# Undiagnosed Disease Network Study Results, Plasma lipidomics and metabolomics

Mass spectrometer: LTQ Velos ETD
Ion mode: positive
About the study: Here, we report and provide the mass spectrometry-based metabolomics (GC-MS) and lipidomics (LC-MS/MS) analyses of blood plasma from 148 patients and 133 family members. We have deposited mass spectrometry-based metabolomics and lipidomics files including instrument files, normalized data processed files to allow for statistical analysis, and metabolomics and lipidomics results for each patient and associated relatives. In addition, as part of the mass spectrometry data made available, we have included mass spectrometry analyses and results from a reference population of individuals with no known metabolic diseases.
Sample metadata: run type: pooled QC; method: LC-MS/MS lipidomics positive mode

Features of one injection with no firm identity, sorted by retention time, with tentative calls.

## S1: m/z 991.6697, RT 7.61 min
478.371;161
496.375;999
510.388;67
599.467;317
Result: The ion is C48H101N2O14P2+. This scan alone may not settle the call. (p = 0.97).
Peak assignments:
- m/z 496.375 C25H55NO6P+

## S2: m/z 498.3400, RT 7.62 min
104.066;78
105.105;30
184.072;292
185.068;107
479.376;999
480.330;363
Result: Tentative composition C27H48NO7+. This scan alone may not settle the call. Some main peaks are unassigned, so the spectrum may be mixed.

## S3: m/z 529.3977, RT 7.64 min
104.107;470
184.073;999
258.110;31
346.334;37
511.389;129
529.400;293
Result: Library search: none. Formula candidates: C32H53N2O4+ (89% of fragment height); C25H58N2O7P+ (96% of fragment height). The first would be C32H52N2O4 as [M+H]+. Assuming C32H53N2O4+: fragments: 511.389 C32H51N2O3+, 104.107 C5H14NO+. Precursor loses H2O to 511.389.

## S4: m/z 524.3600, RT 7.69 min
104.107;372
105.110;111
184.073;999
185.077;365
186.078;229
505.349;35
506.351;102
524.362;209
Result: The ion is C26H53NO7P+. Likely class: Glycerophospholipids. The selected precursor is its M+2 isotope peak. (p = 0.95)

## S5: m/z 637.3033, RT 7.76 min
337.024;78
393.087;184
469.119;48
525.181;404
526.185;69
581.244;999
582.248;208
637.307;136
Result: Tentative composition C33H51O8P2+. (p = 0.58).
Possible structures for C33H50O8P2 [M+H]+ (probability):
- CC(C)(C)c1ccc(OP2(=O)OCC3(CO2)COP(=O)(Oc2ccc(C(C)(C)C)cc2C(C)(C)C)OC3)c(C(C)(C)C)c1: 47%
- something else: 53%
Peak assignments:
- m/z 637.307 C33H51O8P2+ precursor
- m/z 581.244 C29H43O8P2+
- m/z 525.181 C25H35O8P2+
- m/z 469.119 C21H27O8P2+
- m/z 393.087 C15H23O8P2+

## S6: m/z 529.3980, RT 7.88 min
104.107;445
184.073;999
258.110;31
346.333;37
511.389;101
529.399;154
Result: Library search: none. Formula candidates: C25H58N2O7P+ (100% of fragment height). Precursor loses H2O to 511.389. Small ions: 104.107 C5H14NO+.

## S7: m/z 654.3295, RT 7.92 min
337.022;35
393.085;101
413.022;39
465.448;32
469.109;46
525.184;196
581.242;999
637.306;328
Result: Tentative composition C33H54NO8P2+. (p = 0.58).
Possible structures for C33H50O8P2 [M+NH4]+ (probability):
- CC(C)(C)c1ccc(OP2(=O)OCC3(CO2)COP(=O)(Oc2ccc(C(C)(C)C)cc2C(C)(C)C)OC3)c(C(C)(C)C)c1: 33%
- something else: 67%
Peak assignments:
- m/z 637.306 C33H51O8P2+
- m/z 581.242 C29H43O8P2+
- m/z 393.085 C15H23O8P2+

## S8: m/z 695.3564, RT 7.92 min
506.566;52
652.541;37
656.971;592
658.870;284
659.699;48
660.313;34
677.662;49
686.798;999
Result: Tentative composition C35H57N2O8P2+. Another ion of the same compound would help confirm this. Some main peaks are unassigned, so the spectrum may be mixed.

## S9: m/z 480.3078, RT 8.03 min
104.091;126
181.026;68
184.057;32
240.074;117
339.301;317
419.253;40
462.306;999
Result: Tentative composition C23H47NO7P+. This scan alone may not settle the call. Some main peaks are unassigned, so the spectrum may be mixed.

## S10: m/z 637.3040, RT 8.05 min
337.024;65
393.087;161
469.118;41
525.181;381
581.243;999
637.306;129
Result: Tentative composition C33H51O8P2+. Another ion of the same compound would help confirm this. (p = 0.71).
Peak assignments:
- m/z 637.306 C33H51O8P2+ precursor
- m/z 581.243 C29H43O8P2+
- m/z 525.181 C25H35O8P2+
- m/z 469.118 C21H27O8P2+
- m/z 393.087 C15H23O8P2+
- m/z 337.024 C11H15O8P2+

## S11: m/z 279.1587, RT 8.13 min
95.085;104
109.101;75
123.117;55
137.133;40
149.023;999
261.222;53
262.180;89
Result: [M+H]+ of C16H22O4; a weak lead is Dibutyl phthalate, CCCCOC(=O)c1ccccc1C(=O)OCCCC or something close to it. Likely class: Benzene and substituted derivatives. (p = 0.50).
Possible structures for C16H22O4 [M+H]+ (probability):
- Dibutyl phthalate, CCCCOC(=O)c1ccccc1C(=O)OCCCC: 50%
- Diisobutyl phthalate, CC(C)COC(=O)c1ccccc1C(=O)OCC(C)C: 7%
- MEHP, CCCCC(CC)COC(=O)c1ccccc1C(=O)O: 5%
- something else: 38%
Peak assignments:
- m/z 149.023 C8H5O3+
- m/z 137.133 C10H17+
- m/z 123.117 C9H15+
- m/z 109.101 C8H13+
- m/z 95.085 C7H11+

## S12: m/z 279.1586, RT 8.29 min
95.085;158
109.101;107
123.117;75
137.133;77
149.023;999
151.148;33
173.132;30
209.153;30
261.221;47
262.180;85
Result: Likely formula C16H22O4 ([M+H]+, ion C16H23O4+). (p = 0.94).
Possible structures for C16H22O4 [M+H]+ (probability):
- Dibutyl phthalate, CCCCOC(=O)c1ccccc1C(=O)OCCCC: 30%
- Diisobutyl phthalate, CC(C)COC(=O)c1ccccc1C(=O)OCC(C)C: 7%
- MEHP, CCCCC(CC)COC(=O)c1ccccc1C(=O)O: 5%
- something else: 58%
Peak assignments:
- m/z 149.023 C8H5O3+
- m/z 137.133 C10H17+
- m/z 123.117 C9H15+
- m/z 109.101 C8H13+
- m/z 95.085 C7H11+

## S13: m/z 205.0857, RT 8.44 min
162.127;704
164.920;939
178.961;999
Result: Reads as inorganic or metal-containing ion. This scan alone may not settle the call. (p = 0.78)

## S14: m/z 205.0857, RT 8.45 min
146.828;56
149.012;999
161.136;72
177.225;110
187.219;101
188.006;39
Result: Tentative composition C12H13O3+. This scan alone may not settle the call. Some main peaks are unassigned, so the spectrum may be mixed.

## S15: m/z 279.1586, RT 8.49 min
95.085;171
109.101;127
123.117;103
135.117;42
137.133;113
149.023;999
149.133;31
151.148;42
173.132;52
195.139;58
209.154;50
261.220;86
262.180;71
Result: Likely formula C16H22O4 ([M+H]+, ion C16H23O4+). (p = 0.92).
Possible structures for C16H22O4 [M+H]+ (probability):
- Dibutyl phthalate, CCCCOC(=O)c1ccccc1C(=O)OCCCC: 30%
- Diisobutyl phthalate, CC(C)COC(=O)c1ccccc1C(=O)OCC(C)C: 7%
- MEHP, CCCCC(CC)COC(=O)c1ccccc1C(=O)O: 5%
- something else: 58%
Peak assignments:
- m/z 209.154 C13H21O2+
- m/z 195.139 C12H19O2+
- m/z 173.132 C13H17+
- m/z 151.148 C11H19+
- m/z 149.023 C8H5O3+
- m/z 137.133 C10H17+
- m/z 135.117 C10H15+
- m/z 123.117 C9H15+
- m/z 109.101 C8H13+
- m/z 95.085 C7H11+
